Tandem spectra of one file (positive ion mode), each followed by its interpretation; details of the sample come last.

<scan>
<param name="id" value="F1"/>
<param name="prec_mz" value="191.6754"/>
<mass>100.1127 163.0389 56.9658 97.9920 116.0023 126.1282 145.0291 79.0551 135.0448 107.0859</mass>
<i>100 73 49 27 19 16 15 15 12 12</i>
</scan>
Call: No formula scored well. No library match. Observed at 1.0 min.

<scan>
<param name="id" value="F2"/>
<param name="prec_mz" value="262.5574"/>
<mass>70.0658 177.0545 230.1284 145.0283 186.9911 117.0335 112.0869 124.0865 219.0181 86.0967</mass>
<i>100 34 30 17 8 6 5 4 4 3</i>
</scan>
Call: No formula scored well. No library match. Observed at 1.2 min.

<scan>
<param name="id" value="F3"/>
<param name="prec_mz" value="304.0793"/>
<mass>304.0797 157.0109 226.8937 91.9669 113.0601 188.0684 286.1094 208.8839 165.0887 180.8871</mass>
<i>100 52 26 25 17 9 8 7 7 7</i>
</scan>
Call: Composition C13H15NNaO6+; not identified further. Another ion of the same compound would help confirm this. Observed at 1.4 min.

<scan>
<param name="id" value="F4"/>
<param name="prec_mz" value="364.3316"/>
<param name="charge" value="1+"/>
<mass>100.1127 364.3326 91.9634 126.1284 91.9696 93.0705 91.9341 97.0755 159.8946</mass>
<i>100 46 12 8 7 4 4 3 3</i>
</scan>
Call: By mass alone: 126.1284 C8H16N+, 100.1127 C6H14N+. Tentative formulas, best first: C22H42N3O+, score 0.55. The first would be C22H41N3O as [M+H]+. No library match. Observed at 1.5 min.

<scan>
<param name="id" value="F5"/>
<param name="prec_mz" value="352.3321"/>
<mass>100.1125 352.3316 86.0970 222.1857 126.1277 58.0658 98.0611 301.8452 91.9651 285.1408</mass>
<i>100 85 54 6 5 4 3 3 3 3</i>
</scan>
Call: By mass alone: 126.1277 C8H16N+, 100.1125 C6H14N+, 86.0970 C5H12N+. Often a marker: 86.0970 (leucine or isoleucine immonium); isomers are possible. Tentative formulas, best first: C21H42N3O+, score 0.77. The first would be C21H41N3O as [M+H]+. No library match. Observed at 1.6 min.

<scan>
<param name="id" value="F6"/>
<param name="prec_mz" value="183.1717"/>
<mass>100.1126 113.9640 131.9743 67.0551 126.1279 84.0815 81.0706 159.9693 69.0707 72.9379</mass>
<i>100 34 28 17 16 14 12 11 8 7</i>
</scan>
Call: By mass alone: 126.1279 C8H16N+. No formula scored well. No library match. Observed at 1.6 min.

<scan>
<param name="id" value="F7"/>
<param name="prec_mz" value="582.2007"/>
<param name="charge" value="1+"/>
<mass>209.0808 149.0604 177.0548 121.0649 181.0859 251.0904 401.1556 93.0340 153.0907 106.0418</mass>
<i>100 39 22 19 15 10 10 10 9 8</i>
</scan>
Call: By mass alone: 93.0340 C6H5O+. Tentative formulas, best first: C21H37NNaO16+, score 0.31. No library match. Observed at 1.7 min.

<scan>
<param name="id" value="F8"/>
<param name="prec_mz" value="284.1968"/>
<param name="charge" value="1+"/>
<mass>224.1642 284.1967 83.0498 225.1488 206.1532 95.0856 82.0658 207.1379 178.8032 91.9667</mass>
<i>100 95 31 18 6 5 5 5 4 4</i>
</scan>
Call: Tentative formulas, best first: C14H26N3O3+, score 0.72. The first would be C14H25N3O3 as [M+H]+. If C14H26N3O3+: assigned ions: 224.1642 C13H22NO2+, 83.0498 C5H7O+. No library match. Observed at 1.7 min.

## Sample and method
Sample origin: Solanum tuberosum
MS platform: Orbitrap
Material: tuber skin (periderm)
Extract: methanol with 1% acetic acid
